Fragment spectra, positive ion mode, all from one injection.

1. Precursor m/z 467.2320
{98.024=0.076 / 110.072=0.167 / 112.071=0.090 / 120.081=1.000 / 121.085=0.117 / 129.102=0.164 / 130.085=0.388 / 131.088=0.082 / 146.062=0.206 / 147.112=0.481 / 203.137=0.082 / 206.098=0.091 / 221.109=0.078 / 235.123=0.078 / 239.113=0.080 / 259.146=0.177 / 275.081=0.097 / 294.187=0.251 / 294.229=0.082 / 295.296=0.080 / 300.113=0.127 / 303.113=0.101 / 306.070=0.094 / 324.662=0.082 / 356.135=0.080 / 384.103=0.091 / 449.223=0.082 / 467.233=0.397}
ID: Likely formula C22H34N4O5S ([M+H]+, ion C22H35N4O5S+). Likely class: Polypeptides. A better scan would help confirm this. Estimated probability 0.89. Eluted at 181 s.
Chance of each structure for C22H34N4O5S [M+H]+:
- CSCCC(NC(C)=O)C(=O)NC(Cc1ccccc1)C(=O)NC(CCCCN)C(=O)O (in silico), p=17%
- something else, p=83%
Assigned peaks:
- 98.024: C4H4NO2+
- 120.081: C8H10N+
- 129.102: C6H13N2O+
- 130.085: C6H12NO2+
- 147.112: C6H15N2O2+
- 239.113: C10H15N4O3+
- 259.146: C12H23N2O2S+
- 294.187: C17H28NOS+
- 300.113: C13H20N2O4S+•
- 467.233: C22H35N4O5S+ precursor

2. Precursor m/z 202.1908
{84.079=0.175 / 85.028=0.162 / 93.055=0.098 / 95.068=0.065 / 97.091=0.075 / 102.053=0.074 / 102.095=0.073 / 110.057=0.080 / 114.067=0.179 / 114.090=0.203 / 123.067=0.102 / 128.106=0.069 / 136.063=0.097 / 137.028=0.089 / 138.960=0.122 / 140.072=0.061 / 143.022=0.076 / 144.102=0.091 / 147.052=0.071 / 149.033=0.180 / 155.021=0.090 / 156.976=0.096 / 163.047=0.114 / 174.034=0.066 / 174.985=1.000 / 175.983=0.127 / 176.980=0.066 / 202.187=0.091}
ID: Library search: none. Formula: undetermined. Eluted at 16 s.

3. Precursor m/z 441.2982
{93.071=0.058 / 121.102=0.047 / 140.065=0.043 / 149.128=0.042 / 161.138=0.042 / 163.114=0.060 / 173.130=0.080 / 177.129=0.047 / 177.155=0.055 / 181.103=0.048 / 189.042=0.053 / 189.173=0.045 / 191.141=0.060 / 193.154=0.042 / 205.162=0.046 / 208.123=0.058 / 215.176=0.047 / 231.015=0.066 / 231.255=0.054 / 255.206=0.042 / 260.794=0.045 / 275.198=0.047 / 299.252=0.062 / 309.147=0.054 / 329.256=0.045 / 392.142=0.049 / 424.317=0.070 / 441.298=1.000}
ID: Ion formula probably C26H42NaO4+. Another ion of the same compound would help confirm this. Eluted at 413 s.

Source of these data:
Species: Mus musculus
Acquired on: impact
Sample metadata: method: C18 RP-UHPLC, Bruker Maxis Impact, positive ESI; extract: methanol-water (1:1); material: caecum tissue; health: healthy
Project: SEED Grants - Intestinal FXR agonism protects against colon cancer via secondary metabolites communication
